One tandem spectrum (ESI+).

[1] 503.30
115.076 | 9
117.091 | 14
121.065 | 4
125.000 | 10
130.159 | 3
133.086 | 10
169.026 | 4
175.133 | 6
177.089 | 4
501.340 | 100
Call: Small ions: 117.091 C6H13O2+, 115.076 C6H11O2+. Elutes at 1852 s.

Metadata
Organism or sample type: Theonella swinhoei
Mass spectrometer: Q Exactive
Preparation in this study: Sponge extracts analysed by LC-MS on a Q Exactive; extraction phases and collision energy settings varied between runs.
Title: Theonella swinhoei (white chemotype)
MassIVE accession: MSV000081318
